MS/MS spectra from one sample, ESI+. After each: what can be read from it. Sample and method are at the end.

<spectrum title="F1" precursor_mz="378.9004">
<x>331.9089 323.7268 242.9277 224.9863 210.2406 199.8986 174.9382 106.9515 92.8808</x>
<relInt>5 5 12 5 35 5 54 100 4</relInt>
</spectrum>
Likely inorganic or metal-containing ion. tR 24.0 min.

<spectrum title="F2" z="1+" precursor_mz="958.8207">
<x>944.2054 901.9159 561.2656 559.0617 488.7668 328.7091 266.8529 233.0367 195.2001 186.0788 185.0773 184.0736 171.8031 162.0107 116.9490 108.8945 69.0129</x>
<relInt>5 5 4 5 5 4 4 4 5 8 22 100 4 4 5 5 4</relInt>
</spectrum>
Best ion formula, uncertain: C56H113NO8P+. tR 24.0 min.

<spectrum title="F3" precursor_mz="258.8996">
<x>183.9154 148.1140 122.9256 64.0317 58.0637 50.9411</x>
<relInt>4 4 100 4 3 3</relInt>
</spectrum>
Likely inorganic or metal-containing ion. tR 24.0 min.

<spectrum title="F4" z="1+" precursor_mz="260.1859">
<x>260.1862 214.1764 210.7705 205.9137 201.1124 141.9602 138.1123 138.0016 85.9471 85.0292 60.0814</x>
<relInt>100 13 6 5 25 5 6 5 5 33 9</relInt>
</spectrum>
Small ions: 85.0292 C4H5O2+, 60.0814 C3H10N+. Commonly read as 85.0292 (the acylcarnitine marker), though other structures fit. tR 24.7 min.

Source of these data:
Species: Komagataella phaffii
Instrument: Q Exactive HF
Method: reverse phase C18 (HSS T3), positive mode, Q Exactive HF
Extract: lipid extract
Dataset: Komagataella phaffii lipids RP 27min
Keywords: yeast, RP, lipids
MassIVE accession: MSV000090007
